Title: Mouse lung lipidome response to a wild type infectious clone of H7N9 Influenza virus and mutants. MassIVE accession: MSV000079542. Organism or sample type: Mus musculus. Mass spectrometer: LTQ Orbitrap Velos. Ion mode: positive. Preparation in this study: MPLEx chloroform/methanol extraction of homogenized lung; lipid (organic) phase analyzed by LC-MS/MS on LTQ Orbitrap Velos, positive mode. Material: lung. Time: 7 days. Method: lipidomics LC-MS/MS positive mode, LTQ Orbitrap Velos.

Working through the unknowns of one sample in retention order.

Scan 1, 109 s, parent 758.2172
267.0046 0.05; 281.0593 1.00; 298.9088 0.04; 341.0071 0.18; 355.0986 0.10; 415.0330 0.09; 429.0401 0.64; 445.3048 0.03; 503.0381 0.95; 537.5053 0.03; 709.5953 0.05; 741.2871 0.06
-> Likely siloxane background ion. A better scan would help confirm this. Confidence 0.93.

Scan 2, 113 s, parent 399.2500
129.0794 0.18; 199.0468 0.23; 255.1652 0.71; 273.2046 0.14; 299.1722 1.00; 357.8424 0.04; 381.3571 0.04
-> Composition C18H40O7P+; not identified further. A better scan would help confirm this. Much of the strong signal is not assigned to this ion.

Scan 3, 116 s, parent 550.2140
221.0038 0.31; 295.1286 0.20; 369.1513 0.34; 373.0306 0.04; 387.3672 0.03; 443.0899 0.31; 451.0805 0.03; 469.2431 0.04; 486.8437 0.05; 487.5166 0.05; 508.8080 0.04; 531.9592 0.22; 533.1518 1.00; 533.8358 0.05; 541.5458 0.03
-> Likely siloxane background ion. A better scan would help confirm this. Confidence 0.93.

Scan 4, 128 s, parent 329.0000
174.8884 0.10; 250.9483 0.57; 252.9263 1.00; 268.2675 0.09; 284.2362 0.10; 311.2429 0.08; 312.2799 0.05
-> Likely formula C10H14N2O4S2 ([M+K]+, ion C10H14KN2O4S2+). Class: Benzene and substituted derivatives. A better scan would help confirm this. Confidence 0.93.
Annotated peaks: 252.9263 C7H4KNO3S2+•

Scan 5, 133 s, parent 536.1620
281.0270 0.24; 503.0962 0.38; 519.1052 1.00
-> Likely siloxane background ion. A better scan would help confirm this. Confidence 0.93.

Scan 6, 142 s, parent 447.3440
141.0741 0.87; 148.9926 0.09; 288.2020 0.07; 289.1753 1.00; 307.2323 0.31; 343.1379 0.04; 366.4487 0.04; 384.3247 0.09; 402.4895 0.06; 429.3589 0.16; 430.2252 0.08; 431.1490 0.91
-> Best ion formula, uncertain: C28H47O4+. Much of the strong signal is not assigned to this ion.

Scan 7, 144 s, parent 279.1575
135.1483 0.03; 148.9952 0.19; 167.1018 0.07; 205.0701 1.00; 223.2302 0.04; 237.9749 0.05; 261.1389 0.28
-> Best ion formula, uncertain: C16H23O4+. A better scan would help confirm this. Much of the strong signal is not assigned to this ion.

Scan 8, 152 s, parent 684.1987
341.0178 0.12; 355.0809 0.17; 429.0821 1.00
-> Likely siloxane background ion. A better scan would help confirm this. Confidence 0.93.

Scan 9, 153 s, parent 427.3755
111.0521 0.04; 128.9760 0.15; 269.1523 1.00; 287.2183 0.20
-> Composition C26H51O4+; not identified further. A better scan would help confirm this. Much of the strong signal is not assigned to this ion.

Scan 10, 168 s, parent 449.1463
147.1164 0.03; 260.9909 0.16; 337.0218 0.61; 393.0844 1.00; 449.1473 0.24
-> [M+H]+ of C19H30O8P2; best candidate, uncertain: CC(C)(C)c1ccc(OP2(=O)OCC3(COP(=O)(O)OC3)CO2)c(C(C)(C)C)c1. Confidence 0.51.
Structure candidates for C19H30O8P2 [M+H]+, most likely first: CC(C)(C)c1ccc(OP2(=O)OCC3(COP(=O)(O)OC3)CO2)c(C(C)(C)C)c1 (51%) | not listed (49%)
Annotated peaks: 449.1473 precursor | 393.0844 C15H23O8P2+ | 337.0218 C11H15O8P2+ | 260.9909 C5H11O8P2+

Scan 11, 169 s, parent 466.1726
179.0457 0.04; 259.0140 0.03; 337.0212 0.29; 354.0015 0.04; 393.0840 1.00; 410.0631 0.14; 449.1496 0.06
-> Best ion formula, uncertain: C19H34NO8P2+. Another ion of the same compound would help confirm this. Confidence 0.69.
Annotated peaks: 393.0840 C15H23O8P2+ | 337.0212 C11H15O8P2+

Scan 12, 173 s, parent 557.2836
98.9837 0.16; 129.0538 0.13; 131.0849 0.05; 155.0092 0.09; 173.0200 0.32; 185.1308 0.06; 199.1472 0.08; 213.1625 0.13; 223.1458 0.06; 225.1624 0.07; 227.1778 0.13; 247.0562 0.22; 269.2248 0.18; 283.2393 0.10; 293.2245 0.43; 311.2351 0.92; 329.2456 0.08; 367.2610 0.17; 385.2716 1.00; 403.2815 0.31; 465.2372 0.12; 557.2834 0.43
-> Likely the lipid LPG 22:6 (C28H45O9P, [M+H]+). Confidence 0.85.
Annotated peaks: 557.2834 precursor | 465.2372 C25H38O6P+ | 403.2815 C25H39O4+ | 385.2716 C25H37O3+ | 367.2610 C25H35O2+ | 329.2456 C22H33O2+ | 311.2351 C22H31O+ | 293.2245 C22H29+ | 283.2393 C21H31+ | 269.2248 C20H29+ | 247.0562 C6H16O8P+ | 227.1778 C17H23+ | 225.1624 C17H21+ | 223.1458 C17H19+ | 213.1625 C16H21+ | 199.1472 C15H19+ | 185.1308 C14H17+ | 173.0200 C3H10O6P+ | 155.0092 C3H8O5P+ | 131.0849 C10H11+ | 129.0538 C6H9O3+ | 98.9837 H4O4P+

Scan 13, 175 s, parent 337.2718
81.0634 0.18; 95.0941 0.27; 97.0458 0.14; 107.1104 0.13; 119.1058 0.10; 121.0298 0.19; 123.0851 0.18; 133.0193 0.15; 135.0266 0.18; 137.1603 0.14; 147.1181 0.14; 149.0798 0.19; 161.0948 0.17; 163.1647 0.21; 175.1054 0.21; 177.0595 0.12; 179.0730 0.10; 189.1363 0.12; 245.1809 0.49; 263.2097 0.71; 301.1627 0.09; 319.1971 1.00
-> Best ion formula, uncertain: C21H37O3+. Much of the strong signal is not assigned to this ion.

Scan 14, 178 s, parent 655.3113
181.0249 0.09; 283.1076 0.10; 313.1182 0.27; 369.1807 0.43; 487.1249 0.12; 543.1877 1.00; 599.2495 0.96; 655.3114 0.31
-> Candidate ion formulas, none certain: C33H53O9P2+ 0.28; C40H44N2NaO5+ 0.24. Mass differences fit C4H8 to 599.2495.

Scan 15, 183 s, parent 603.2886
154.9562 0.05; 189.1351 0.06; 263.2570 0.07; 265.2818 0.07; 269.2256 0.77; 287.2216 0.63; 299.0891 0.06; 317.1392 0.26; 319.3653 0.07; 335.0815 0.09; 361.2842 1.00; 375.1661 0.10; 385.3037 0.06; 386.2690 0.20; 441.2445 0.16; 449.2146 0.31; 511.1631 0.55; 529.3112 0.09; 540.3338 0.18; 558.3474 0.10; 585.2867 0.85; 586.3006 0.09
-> Best ion formula, uncertain: C34H44NaO8+. Confidence 0.54.
Annotated peaks: 299.0891 C17H15O5+ | 287.2216 C16H31O4+ | 269.2256 C20H29+
